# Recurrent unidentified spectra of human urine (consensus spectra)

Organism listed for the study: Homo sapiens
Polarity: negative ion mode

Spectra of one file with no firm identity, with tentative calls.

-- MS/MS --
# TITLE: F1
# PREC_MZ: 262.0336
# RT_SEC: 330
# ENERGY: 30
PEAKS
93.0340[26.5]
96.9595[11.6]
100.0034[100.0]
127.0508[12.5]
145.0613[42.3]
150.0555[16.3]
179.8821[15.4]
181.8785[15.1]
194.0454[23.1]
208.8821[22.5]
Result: Formula candidates: C8H12N3O3S2-, score 0.61. If C8H12N3O3S2-: assigned ions: 150.0555 C8H8NO2-, 145.0613 C5H9N2O3-, 127.0508 C5H7N2O2-, 100.0034 C3H2NO3-, 93.0340 C6H5O-.

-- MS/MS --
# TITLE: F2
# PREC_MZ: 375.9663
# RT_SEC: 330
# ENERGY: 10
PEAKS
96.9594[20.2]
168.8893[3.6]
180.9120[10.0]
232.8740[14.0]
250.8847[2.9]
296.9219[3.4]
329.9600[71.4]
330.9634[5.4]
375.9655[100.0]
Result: Likely inorganic or metal-containing ion.

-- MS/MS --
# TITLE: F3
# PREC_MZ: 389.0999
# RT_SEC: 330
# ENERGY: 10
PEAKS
96.9596[6.1]
194.0455[100.0] C9H8NO4-
195.0490[7.0]
Result: Composition C18H17N2O8-; not identified further. This scan alone may not settle the call.

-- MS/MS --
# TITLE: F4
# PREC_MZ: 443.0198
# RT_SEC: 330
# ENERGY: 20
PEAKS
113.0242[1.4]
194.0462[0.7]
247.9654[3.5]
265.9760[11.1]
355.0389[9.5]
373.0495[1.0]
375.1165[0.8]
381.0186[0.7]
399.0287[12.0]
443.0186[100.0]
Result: Neutral losses: CO2 to 399.0287. Fragments with one fitting formula: 113.0242 C5H5O3-. Formula candidates: C19H11N2O9S-, score 0.11.

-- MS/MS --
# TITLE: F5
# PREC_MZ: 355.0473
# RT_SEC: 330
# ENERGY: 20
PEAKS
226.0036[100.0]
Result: Neutral losses: C5H7NO3 to 226.0036. Formula candidates: C10H17N2O8P2-, score 0.49.

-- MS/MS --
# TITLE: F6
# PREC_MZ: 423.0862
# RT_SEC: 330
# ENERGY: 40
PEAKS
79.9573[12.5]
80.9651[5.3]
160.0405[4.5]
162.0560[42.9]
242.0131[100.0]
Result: Formula candidates: C18H19N2O8S-, score 0.15.

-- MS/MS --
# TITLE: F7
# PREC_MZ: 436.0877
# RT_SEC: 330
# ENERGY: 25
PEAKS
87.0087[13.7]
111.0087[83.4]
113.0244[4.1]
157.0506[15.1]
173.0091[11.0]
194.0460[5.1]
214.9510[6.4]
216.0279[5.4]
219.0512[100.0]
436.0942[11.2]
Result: Fragments with one fitting formula: 111.0087 C5H3O3-, 87.0087 C3H3O3-.

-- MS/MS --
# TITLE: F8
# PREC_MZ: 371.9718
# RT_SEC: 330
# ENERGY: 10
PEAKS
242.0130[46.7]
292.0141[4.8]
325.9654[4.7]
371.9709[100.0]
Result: Neutral losses: SO3 to 292.0141. Formula candidates: C11H12Cl2NO7S-, score 0.09.
